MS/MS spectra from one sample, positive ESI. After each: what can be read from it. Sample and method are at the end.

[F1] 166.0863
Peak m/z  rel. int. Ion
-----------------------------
79.0218   2.02
96.0449   22.09     C5H6NO+ (loss of C4H6O)
98.0604   2.91
102.0553  2.27
103.0547  6.07      C8H7+ (loss of CH5NO2)
104.0578  2.11
105.0614  5.19
120.0811  100.00    C8H10N+ phenylalanine immonium
121.0845  23.19
122.0606  5.79      C7H8NO+ (loss of C2H4O)
122.0880  75.83
126.0552  9.07      C6H8NO2+ (loss of C3H4)
133.0559  3.29
134.9198  3.47
136.0758  18.54     C8H10NO+ (loss of CH2O)
138.0551  32.23     C7H8NO2+ (loss of C2H4)
150.0548  2.58
150.0915  19.89
152.9304  2.55
Likely Phenylalanine, NC(Cc1ccccc1)C(=O)O (C9H11NO2, [M+H]+). Confidence 0.85. It comes off at 227 s.
Ranked candidates for C9H11NO2 [M+H]+: Phenylalanine, NC(Cc1ccccc1)C(=O)O (85%) | not listed (15%)

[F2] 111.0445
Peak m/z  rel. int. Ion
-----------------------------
82.0419   5.08
83.0498   100.00    C5H7O+ (loss of CO)
88.0048   5.00
97.0100   2.98
111.0445  37.82     C6H7O2+ precursor
C6H7O2+; most likely C6H6O2 as [M+H]+. No structure assigned. Confidence 0.81. It comes off at 228 s.
Ranked candidates for C6H6O2 [M+H]+: Hydroquinone, Oc1ccc(O)cc1 (9%) | Resorcinol, Oc1cccc(O)c1 (6%) | Catechol, Oc1ccccc1O (6%) | 5-Methylfurfural, Cc1ccc(C=O)o1 (4%) | not listed (75%)

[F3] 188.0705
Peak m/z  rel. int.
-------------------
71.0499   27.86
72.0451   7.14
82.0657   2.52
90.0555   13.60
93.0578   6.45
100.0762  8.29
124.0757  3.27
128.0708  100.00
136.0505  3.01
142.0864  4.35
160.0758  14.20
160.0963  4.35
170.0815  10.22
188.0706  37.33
The ion is C11H10NO2+. It comes off at 230 s.

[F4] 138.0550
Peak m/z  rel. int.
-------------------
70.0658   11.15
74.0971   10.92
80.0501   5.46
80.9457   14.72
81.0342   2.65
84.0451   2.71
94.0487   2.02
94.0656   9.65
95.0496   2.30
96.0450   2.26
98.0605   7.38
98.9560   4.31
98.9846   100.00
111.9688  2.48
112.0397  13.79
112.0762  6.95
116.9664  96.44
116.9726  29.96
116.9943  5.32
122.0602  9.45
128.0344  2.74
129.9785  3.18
The ion is C7H8NO2+. Some main peaks are unassigned, so the spectrum may be mixed. It comes off at 233 s.

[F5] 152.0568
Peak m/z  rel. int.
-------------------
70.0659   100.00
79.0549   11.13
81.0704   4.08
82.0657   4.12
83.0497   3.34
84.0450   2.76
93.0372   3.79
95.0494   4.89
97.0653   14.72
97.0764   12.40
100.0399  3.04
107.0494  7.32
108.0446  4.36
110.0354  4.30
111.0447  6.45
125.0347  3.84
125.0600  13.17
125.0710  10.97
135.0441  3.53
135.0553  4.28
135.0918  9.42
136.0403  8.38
The ion is C5H6N5O+. This scan alone may not settle the call. Some main peaks are unassigned, so the spectrum may be mixed. It comes off at 233 s.

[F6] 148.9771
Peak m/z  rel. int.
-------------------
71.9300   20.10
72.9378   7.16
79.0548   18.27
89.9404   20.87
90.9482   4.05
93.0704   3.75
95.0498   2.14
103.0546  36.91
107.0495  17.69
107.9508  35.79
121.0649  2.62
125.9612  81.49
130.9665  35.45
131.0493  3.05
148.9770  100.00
Likely iron adduct ion: FeC2H7NO3+. Confidence 0.97. It comes off at 233 s.

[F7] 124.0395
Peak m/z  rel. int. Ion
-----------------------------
80.0501   3.00      C5H6N+ (loss of CO2)
81.0535   0.75
96.0449   10.17     C5H6NO+ (loss of CO)
96.0810   1.30
112.0397  27.88
124.0396  100.00    C6H6NO2+ precursor
C6H6NO2+; most likely C6H5NO2 as [M+H]+. No structure assigned. Confidence 0.78. It comes off at 234 s.

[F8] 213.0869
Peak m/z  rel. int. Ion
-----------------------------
70.0658   9.34      C4H8N+ (loss of C5H5NO4)
84.9602   2.68
111.0445  3.03
125.0711  94.24     C6H9N2O+ (loss of C3H4O3)
153.0658  17.88     C7H9N2O2+ (loss of C2H4O2)
171.0764  3.18
195.0765  100.00    C9H11N2O3+ (loss of H2O)
213.0884  7.03      C9H13N2O4+ precursor
[M+H]+ of C9H12N2O4; a weak lead is O=C(O)CC1NC(=O)C2CCCN2C1=O or something close to it. Class: Carboxylic acids and derivatives. Confidence 0.57. It comes off at 239 s.
Ranked candidates for C9H12N2O4 [M+H]+: O=C(O)CC1NC(=O)C2CCCN2C1=O (57%) | not listed (43%)

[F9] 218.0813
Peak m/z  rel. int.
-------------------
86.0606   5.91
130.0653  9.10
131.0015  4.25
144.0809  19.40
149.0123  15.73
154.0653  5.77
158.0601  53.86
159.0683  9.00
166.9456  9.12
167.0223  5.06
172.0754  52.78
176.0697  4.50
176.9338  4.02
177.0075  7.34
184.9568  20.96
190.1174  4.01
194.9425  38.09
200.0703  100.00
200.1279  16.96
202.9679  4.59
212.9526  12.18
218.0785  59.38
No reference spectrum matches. Candidate ion formulas, none certain: C12H12NO3+, score 0.96. Top candidate: [M+H]+ of C12H11NO3. Assuming C12H12NO3+: main product ions: 200.0703 C12H10NO2+, 172.0754 C11H10NO+, 158.0601 C10H8NO+, 154.0653 C11H8N+, 144.0809 C10H10N+, 130.0653 C9H8N+, 86.0606 C4H8NO+. Neutral losses: H2O to 200.0703, CH2O2 to 172.0754, C2H4O2 to 158.0601, C2H2O3 to 144.0809. It comes off at 241 s.

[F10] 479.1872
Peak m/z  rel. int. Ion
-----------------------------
84.0449   10.52     C4H6NO+
96.0448   9.70      C5H6NO+
98.0605   5.51      C5H8NO+
109.0289  2.07
126.0551  27.12     C6H8NO2+
138.0550  100.00    C7H8NO2+
144.0655  14.54     C6H10NO3+
168.0655  21.70     C8H10NO3+
186.0761  19.23     C8H12NO4+
204.0867  37.82     C8H14NO5+
Likely (NAG)(NAM)-None, CC(=O)NC1C(OC2C(CO)OC(O)C(NC(C)=O)C2OC(C)C(=O)O)OC(CO)C(O)C1O or a close isomer (C19H32N2O13, [M+H-H2O]+). Class: Organooxygen compounds. Confidence 0.82. It comes off at 245 s.
Ranked candidates: (NAG)(NAM)-None, CC(=O)NC1C(OC2C(CO)OC(O)C(NC(C)=O)C2OC(C)C(=O)O)OC(CO)C(O)C1O as [M+H-H2O]+ (35%) | (NAG)(anNAM)-None, CC(=O)NC1C(OC2C3COC(O3)C(NC(C)=O)C2OC(C)C(=O)O)OC(CO)C(O)C1O as [M+H]+ (7%) | beta-MurNAc-(1->4)-GlcpNAc, CC(=O)NC1C(O)OC(CO)C(OC2OC(CO)C(O)C(OC(C)C(=O)O)C2NC(C)=O)C1O as [M+H-H2O]+ (7%) | CC(=O)NC1C(OC(=O)C(C)OC2C(O)C(CO)OC(O)C2NC(C)=O)OC(CO)C(O)C1O as [M+H-H2O]+ (3%) | not listed (48%)

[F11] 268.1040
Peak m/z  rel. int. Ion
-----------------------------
136.0619  100.00    C5H6N5+ (loss of C5H8O4)
152.0567  57.57     C5H6N5O+ (loss of C5H8O3)
153.0406  3.37
268.1021  11.79     C10H14N5O4+ precursor
[M+H]+ of C10H13N5O4; best candidate, uncertain: Adenosine, Nc1ncnc2c1ncn2C1OC(CO)C(O)C1O. Class: Purine nucleosides. Confidence 0.67. It comes off at 247 s.
Ranked candidates for C10H13N5O4 [M+H]+: Adenosine, Nc1ncnc2c1ncn2C1OC(CO)C(O)C1O (67%) | not listed (33%)

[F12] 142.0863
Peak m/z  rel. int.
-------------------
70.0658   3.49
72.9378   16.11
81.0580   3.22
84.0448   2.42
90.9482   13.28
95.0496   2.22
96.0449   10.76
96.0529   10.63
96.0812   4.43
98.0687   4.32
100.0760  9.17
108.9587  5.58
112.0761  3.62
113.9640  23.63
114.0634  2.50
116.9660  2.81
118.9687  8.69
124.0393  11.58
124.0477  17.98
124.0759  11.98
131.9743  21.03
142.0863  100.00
Ion formula probably C7H12NO2+. It comes off at 249 s.

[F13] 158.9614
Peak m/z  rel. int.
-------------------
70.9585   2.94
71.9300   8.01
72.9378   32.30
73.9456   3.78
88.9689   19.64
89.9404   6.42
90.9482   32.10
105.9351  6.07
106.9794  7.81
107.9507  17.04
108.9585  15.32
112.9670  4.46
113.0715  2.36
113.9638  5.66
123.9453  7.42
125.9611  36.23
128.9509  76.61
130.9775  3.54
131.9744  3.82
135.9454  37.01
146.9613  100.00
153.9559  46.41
Likely inorganic or metal-containing ion. Confidence 0.80. It comes off at 250 s.

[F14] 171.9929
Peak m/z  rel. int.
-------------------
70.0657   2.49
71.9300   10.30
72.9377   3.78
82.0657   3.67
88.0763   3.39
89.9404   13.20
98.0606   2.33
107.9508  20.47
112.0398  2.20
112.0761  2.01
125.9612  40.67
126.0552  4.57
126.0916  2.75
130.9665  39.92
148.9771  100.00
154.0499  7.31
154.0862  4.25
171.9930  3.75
Likely inorganic or metal-containing ion. Confidence 0.80. It comes off at 252 s.

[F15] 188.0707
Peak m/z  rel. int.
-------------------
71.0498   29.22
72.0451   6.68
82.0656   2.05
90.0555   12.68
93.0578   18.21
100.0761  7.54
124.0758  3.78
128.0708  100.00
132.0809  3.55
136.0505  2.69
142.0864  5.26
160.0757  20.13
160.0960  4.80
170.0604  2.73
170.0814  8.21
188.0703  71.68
The ion is C11H10NO2+. It comes off at 254 s.

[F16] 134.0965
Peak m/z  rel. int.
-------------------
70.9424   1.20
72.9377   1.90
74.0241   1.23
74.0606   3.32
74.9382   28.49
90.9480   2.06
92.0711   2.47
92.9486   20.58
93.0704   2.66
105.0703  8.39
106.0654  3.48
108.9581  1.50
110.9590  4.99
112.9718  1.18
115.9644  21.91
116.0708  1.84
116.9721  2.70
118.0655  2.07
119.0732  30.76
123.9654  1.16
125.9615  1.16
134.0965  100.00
Likely Halostachine, CNCC(O)c1ccccc1 (C9H13NO, [M+H-H2O]+). It comes off at 255 s.

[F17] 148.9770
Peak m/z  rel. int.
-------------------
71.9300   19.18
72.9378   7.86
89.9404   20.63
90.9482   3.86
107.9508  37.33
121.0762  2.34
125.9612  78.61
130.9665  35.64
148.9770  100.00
Likely inorganic or metal-containing ion. Confidence 0.80. It comes off at 257 s.

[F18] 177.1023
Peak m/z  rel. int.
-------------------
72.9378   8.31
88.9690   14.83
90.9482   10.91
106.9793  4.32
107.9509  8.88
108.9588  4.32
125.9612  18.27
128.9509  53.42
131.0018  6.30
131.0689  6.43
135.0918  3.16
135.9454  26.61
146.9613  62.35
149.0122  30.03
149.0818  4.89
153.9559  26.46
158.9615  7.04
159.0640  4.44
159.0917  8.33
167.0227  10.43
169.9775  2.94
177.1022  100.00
Ion formula probably C10H13N2O+. This scan alone may not settle the call. Some main peaks are unassigned, so the spectrum may be mixed. It comes off at 261 s.

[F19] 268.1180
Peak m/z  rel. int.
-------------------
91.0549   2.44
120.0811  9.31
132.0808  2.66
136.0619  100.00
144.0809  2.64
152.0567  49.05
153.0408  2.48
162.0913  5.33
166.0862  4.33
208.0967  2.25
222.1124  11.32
The ion is C13H18NO5+. This scan alone may not settle the call. It comes off at 261 s.

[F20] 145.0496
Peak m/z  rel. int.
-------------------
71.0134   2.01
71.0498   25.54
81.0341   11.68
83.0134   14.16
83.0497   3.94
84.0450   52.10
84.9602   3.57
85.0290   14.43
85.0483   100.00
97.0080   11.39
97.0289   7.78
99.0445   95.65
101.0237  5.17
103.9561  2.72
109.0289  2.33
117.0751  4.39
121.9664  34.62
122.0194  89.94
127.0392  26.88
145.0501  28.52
The ion is C6H9O4+. It comes off at 262 s.

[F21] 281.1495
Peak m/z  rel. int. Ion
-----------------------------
72.0815   64.45     C4H10N+
91.0547   9.36      C7H7+ (loss of C7H14N2O4)
119.0494  10.55     C8H7O+ (loss of C6H14N2O3)
121.0648  2.14
123.0794  2.73
136.0757  100.00    C8H10NO+ (loss of C6H11NO3)
165.0553  3.92
165.0770  2.49
182.0810  11.60     C9H12NO3+ (loss of C5H9NO)
220.0600  2.92
221.0630  2.87
235.1448  2.82
281.1483  8.07      C14H21N2O4+ precursor
[M+H]+ of C14H20N2O4; a weak lead is Val-Tyr, CC(C)C(N)C(=O)NC(Cc1ccc(O)cc1)C(=O)O or something close to it. Class: Carboxylic acids and derivatives. Confidence 0.69. It comes off at 266 s.
Ranked candidates for C14H20N2O4 [M+H]+: Val-Tyr, CC(C)C(N)C(=O)NC(Cc1ccc(O)cc1)C(=O)O (22%) | Tyrosyl-Valine, CC(C)C(NC(=O)C(N)Cc1ccc(O)cc1)C(=O)O (5%) | not listed (73%)

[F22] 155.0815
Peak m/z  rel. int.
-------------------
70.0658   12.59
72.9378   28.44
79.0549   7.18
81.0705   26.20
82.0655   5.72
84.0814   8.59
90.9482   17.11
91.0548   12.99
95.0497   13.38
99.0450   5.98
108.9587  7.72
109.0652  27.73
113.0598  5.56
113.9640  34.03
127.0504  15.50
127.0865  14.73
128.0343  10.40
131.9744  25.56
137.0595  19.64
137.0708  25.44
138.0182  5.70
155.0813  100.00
C7H11N2O2+; most likely C7H10N2O2 as [M+H]+. No structure assigned. It comes off at 269 s.

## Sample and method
Mass spectrometer: Q Exactive
Run type: medium control
Medium: modified maltose-yeast extract-malt extract agar
Study: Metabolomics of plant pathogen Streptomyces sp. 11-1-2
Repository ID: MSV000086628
